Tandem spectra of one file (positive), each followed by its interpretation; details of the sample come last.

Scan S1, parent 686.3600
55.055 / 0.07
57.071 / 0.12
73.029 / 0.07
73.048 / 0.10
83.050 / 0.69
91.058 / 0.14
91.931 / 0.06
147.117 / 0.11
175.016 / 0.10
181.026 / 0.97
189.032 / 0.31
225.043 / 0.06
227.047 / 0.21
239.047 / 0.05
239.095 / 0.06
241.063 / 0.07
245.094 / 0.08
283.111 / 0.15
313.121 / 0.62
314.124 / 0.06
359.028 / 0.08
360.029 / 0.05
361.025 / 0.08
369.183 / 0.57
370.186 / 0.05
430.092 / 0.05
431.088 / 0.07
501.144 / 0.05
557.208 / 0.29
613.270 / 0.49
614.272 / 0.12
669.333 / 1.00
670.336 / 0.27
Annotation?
C34H58NO9P2+; most likely C34H54O9P2 as [M+NH4]+. No structure assigned. It comes off at 289 s.
Peak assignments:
- m/z 55.055 C4H7+
- m/z 57.071 C4H9+
- m/z 73.029 C3H5O2+
- m/z 83.050 C5H7O+
- m/z 147.117 C11H15+
- m/z 175.016 C6H8O4P+
- m/z 181.026 C5H10O5P+
- m/z 189.032 C7H10O4P+
- m/z 227.047 C10H12O4P+
- m/z 241.063 C11H14O4P+
- m/z 245.094 C11H18O4P+
- m/z 283.111 C14H20O4P+
- m/z 313.121 C15H22O5P+
- m/z 361.025 C13H15O8P2+
- m/z 369.183 C19H30O5P+
- m/z 501.144 C22H31O9P2+ (C12H27N lost)
- m/z 557.208 C26H39O9P2+ (C8H19N lost)
- m/z 613.270 C30H47O9P2+ (C4H11N lost)
- m/z 669.333 C34H55O9P2+ (NH3 lost)

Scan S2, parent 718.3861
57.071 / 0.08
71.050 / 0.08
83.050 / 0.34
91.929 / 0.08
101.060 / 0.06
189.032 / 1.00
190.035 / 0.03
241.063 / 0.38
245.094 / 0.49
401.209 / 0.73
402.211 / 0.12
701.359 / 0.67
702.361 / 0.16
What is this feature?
C35H62NO10P2+; most likely C35H58O10P2 as [M+NH4]+. No structure assigned. It comes off at 278 s.
Candidates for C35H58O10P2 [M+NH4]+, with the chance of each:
- COP(=O)(OCC(CO)(CO)COP(=O)(OC)Oc1ccc(C(C)(C)C)cc1C(C)(C)C)Oc1ccc(C(C)(C)C)cc1C(C)(C)C (in silico): 13%
- not listed: 87%
Peak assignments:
- m/z 57.071 C4H9+
- m/z 71.050 C4H7O+
- m/z 83.050 C5H7O+
- m/z 101.060 C5H9O2+
- m/z 189.032 C7H10O4P+
- m/z 241.063 C11H14O4P+
- m/z 245.094 C11H18O4P+
- m/z 401.209 C20H34O6P+
- m/z 701.359 C35H59O10P2+ (NH3 lost)

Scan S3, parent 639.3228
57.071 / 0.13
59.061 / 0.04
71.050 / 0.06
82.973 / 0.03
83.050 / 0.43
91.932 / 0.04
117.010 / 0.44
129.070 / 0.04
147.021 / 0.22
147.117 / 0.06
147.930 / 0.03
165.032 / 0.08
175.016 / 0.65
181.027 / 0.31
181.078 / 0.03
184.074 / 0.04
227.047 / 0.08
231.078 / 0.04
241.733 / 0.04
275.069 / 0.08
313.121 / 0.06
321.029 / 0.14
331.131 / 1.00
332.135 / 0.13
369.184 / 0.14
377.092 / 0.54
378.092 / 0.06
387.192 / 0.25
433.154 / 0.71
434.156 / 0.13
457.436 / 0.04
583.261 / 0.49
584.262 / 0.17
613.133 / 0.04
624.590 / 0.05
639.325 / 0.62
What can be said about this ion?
Neutral losses: C4H8 to 583.261. Small ions: 57.071 C4H9+. It comes off at 287 s.

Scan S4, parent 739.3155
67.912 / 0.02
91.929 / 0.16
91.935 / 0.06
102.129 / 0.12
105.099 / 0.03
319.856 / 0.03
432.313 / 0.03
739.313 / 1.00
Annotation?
Best ion formula, uncertain: C35H58KO10P2+. Another ion of the same compound would help confirm this. It comes off at 278 s.

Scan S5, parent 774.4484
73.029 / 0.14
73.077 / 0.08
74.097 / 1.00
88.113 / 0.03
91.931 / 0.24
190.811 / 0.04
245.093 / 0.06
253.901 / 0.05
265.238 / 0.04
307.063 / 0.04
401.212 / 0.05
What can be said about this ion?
Small ions: 74.097 C4H12N+, 73.077 C3H9N2+, 73.029 C3H5O2+. It comes off at 279 s.

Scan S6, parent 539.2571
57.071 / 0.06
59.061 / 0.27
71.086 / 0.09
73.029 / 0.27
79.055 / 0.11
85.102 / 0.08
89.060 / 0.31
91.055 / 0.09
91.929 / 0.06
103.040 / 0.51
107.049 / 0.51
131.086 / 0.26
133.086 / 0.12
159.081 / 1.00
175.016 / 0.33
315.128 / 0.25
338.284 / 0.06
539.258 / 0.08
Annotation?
Small ions: 131.086 C10H11+, 103.040 C4H7O3+, 91.055 C7H7+, 89.060 C4H9O2+, 85.102 C6H13+, 79.055 C6H7+, 73.029 C3H5O2+, 71.086 C5H11+, 59.061 C2H7N2+, 57.071 C4H9+. Candidate ion formulas, none certain: C21H39N4O12+, score 0.09. It comes off at 278 s.

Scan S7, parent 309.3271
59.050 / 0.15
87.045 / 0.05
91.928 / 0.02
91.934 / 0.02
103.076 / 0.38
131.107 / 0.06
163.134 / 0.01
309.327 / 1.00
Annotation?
Small ions: 87.045 C4H7O2+, 59.050 C3H7O+. It comes off at 285 s.

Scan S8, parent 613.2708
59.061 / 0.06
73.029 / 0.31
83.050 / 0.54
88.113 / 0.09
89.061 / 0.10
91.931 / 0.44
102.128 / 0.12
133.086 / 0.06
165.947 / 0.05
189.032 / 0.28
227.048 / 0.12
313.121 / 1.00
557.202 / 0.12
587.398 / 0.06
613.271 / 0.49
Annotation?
Small ions: 102.128 C6H16N+, 89.061 C4H9O2+, 88.113 C5H14N+, 73.029 C3H5O2+, 59.061 C2H7N2+. It comes off at 290 s.

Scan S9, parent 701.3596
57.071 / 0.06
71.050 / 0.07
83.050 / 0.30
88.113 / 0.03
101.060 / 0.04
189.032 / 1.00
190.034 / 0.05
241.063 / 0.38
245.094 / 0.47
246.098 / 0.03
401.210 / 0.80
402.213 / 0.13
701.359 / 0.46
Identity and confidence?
Best ion formula, uncertain: C35H59O10P2+. It comes off at 284 s.
Peak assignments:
- m/z 57.071 C4H9+
- m/z 71.050 C4H7O+
- m/z 83.050 C5H7O+
- m/z 101.060 C5H9O2+
- m/z 189.032 C7H10O4P+
- m/z 241.063 C11H14O4P+
- m/z 245.094 C11H18O4P+
- m/z 401.210 C20H34O6P+
- m/z 701.359 C35H59O10P2+ precursor

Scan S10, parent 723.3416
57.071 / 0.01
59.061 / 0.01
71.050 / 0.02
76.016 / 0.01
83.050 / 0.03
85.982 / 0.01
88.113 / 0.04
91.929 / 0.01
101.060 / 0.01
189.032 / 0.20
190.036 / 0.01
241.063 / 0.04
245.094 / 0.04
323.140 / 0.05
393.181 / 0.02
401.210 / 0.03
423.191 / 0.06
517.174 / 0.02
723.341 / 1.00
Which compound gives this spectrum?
Best ion formula, uncertain: C35H58NaO10P2+. A better scan would help confirm this. It comes off at 285 s.
Candidates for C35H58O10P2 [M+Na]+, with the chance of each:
- COP(=O)(OC)OCC(CO)(CO)COP(=O)(Oc1ccc(C(C)(C)C)cc1C(C)(C)C)Oc1ccc(C(C)(C)C)cc1C(C)(C)C (in silico): 12%
- not listed: 88%
Peak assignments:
- m/z 71.050 C4H7O+
- m/z 83.050 C5H7O+
- m/z 517.174 C21H36NaO9P2+
- m/z 723.341 C35H58NaO10P2+ precursor

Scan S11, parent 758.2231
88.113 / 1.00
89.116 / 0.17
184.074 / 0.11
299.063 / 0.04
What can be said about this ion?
Likely siloxane background ion. A better scan would help confirm this. It comes off at 290 s.

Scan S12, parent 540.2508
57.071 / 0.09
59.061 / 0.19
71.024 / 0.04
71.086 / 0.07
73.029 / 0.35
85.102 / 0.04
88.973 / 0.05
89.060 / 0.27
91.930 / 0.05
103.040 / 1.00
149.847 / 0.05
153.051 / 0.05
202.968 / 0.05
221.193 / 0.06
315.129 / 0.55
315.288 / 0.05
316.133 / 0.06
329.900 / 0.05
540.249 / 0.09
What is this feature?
Best ion formula, uncertain: C25H44Cl2NO7+. It comes off at 276 s.
Peak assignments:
- m/z 57.071 C4H9+
- m/z 71.086 C5H11+
- m/z 73.029 C3H5O2+
- m/z 85.102 C6H13+
- m/z 103.040 C4H7O3+
- m/z 202.968 C8H5Cl2O2+
- m/z 315.129 C17H25Cl2O+
- m/z 540.249 C25H44Cl2NO7+ precursor

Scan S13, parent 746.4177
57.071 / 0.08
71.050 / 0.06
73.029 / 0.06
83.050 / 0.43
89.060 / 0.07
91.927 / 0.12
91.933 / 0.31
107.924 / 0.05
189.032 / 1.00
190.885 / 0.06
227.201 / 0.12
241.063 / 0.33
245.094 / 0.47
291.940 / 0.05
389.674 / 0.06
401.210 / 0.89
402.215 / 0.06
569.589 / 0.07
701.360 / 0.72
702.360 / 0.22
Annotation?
Neutral losses: C2H7N to 701.360. Small ions: 89.060 C4H9O2+, 83.050 C5H7O+, 73.029 C3H5O2+, 57.071 C4H9+. It comes off at 279 s.

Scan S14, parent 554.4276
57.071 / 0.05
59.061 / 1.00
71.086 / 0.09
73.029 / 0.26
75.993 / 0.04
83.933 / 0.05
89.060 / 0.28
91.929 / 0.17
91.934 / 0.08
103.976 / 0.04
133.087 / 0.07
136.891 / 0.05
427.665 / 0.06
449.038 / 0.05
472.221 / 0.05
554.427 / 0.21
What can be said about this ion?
Small ions: 89.060 C4H9O2+, 73.029 C3H5O2+, 71.086 C5H11+, 59.061 C2H7N2+, 57.071 C4H9+. It comes off at 284 s.

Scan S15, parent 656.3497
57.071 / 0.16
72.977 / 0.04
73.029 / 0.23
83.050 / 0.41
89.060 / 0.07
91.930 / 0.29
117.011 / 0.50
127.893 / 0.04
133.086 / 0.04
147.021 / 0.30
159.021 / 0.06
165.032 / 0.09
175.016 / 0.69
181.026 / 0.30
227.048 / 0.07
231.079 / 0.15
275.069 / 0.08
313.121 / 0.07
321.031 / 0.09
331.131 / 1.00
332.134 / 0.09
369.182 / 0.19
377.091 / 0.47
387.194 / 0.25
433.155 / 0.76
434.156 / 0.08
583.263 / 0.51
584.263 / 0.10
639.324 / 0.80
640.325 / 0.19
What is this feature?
Neutral losses: NH3 to 639.324. Small ions: 89.060 C4H9O2+, 73.029 C3H5O2+, 57.071 C4H9+. It comes off at 287 s.

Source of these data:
Sample origin: Homo sapiens
Mass spectrometer: Q-Exactive
Preparation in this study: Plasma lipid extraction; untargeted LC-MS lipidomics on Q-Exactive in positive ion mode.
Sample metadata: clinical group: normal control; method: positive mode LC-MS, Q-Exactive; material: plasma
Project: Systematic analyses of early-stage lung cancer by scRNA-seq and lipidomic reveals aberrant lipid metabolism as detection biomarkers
